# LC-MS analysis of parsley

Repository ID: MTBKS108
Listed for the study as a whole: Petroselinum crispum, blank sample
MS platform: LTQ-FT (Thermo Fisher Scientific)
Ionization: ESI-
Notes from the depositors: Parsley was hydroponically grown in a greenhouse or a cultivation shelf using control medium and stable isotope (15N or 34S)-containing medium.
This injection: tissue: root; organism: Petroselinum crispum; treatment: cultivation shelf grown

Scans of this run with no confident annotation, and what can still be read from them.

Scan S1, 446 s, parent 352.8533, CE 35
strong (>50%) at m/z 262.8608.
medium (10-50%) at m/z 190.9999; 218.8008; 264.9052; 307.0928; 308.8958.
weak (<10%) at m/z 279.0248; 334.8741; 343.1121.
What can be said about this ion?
Reads as inorganic or metal-containing ion.

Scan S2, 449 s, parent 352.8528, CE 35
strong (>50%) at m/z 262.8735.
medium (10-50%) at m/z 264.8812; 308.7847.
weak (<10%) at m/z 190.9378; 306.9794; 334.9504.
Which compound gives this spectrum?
Reads as inorganic or metal-containing ion.

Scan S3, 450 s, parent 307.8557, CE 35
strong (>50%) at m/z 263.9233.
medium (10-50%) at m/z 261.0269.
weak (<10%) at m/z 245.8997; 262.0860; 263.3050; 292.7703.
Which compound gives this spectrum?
Reads as inorganic or metal-containing ion.

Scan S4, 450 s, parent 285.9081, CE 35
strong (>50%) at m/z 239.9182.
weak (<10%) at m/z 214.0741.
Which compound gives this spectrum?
Reads as inorganic or metal-containing ion.

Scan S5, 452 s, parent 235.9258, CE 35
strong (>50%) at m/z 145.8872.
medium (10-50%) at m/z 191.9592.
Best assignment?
Reads as inorganic or metal-containing ion.

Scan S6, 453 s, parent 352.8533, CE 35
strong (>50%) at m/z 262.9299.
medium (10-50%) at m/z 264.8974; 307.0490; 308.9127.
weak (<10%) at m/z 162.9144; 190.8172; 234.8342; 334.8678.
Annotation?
Reads as inorganic or metal-containing ion.

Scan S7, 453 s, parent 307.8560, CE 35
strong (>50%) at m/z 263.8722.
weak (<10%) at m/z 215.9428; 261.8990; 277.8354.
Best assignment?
Best ion formula, uncertain: C7H4Br2NO3-. Some main peaks are unassigned, so the spectrum may be mixed.

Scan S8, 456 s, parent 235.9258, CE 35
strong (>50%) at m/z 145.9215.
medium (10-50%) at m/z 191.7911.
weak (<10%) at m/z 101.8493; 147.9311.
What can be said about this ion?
Reads as inorganic or metal-containing ion.

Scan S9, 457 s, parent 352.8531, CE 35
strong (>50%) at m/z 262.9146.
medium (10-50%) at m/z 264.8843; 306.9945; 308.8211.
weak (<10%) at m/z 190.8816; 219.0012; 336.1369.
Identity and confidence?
Reads as inorganic or metal-containing ion.

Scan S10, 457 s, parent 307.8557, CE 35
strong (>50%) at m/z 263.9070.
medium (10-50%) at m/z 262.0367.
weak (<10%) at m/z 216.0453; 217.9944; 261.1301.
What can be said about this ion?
Reads as inorganic or metal-containing ion. A better scan would help confirm this.

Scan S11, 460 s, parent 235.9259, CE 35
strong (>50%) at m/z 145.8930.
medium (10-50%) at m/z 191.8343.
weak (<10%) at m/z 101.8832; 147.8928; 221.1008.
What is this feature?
Reads as inorganic or metal-containing ion.

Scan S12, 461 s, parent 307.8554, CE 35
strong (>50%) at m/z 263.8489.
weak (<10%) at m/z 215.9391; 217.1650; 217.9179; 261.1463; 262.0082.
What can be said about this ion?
Composition C7H4Br2NO3-; not identified further. A better scan would help confirm this. Some main peaks are unassigned, so the spectrum may be mixed.

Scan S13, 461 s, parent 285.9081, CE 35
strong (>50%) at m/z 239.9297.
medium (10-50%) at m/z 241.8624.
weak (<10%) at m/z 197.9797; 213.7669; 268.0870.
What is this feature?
Reads as inorganic or metal-containing ion.

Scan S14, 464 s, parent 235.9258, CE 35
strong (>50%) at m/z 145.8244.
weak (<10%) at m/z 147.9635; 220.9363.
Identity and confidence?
Reads as inorganic or metal-containing ion. A better scan would help confirm this.

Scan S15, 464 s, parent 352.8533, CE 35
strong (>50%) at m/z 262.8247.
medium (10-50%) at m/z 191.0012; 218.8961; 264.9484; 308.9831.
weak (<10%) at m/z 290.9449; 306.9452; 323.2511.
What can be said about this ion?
Reads as inorganic or metal-containing ion.

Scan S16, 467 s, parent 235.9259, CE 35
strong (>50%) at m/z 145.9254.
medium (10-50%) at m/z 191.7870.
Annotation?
Reads as inorganic or metal-containing ion.

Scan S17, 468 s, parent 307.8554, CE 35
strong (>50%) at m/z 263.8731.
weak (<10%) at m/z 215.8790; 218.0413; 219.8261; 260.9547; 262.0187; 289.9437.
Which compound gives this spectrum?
Reads as inorganic or metal-containing ion. A better scan would help confirm this.

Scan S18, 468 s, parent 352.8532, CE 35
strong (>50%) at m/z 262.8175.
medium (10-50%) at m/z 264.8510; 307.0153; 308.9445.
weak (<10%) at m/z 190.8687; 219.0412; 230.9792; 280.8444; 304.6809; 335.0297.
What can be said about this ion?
Reads as inorganic or metal-containing ion.

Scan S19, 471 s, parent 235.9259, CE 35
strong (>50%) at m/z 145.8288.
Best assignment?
Reads as inorganic or metal-containing ion. A better scan would help confirm this.

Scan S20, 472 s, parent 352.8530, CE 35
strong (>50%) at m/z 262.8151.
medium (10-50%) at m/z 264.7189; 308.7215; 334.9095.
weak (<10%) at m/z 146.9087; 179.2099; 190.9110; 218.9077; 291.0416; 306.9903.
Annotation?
Reads as inorganic or metal-containing ion.

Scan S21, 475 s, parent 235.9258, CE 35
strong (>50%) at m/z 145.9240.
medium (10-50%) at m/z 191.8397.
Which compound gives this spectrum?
Reads as inorganic or metal-containing ion.

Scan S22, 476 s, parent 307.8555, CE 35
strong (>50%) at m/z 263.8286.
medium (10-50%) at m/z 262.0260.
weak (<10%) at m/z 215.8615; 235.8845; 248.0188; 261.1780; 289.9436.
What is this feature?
Reads as inorganic or metal-containing ion.

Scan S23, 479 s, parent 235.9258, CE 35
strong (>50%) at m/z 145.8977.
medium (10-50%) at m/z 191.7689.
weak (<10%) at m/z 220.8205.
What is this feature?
Reads as inorganic or metal-containing ion.

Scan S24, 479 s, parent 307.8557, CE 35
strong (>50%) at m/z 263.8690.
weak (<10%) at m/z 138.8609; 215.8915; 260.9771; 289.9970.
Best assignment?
Best ion formula, uncertain: C7H4Br2NO3-.

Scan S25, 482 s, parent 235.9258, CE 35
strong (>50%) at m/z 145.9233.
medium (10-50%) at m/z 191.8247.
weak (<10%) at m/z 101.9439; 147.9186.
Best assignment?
Reads as inorganic or metal-containing ion. The spectrum may be mixed.

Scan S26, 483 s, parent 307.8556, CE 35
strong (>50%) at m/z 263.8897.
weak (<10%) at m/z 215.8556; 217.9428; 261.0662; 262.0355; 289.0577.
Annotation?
Reads as inorganic or metal-containing ion.

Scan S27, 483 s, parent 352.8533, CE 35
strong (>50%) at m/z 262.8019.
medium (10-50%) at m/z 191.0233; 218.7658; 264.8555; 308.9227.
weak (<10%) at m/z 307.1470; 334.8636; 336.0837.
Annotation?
Reads as inorganic or metal-containing ion.

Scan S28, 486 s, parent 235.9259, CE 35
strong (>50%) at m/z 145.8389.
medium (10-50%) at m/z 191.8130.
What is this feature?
Reads as inorganic or metal-containing ion. A better scan would help confirm this.

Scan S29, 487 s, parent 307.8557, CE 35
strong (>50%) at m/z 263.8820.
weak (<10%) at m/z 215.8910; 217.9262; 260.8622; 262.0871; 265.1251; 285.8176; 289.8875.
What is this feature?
Reads as inorganic or metal-containing ion.
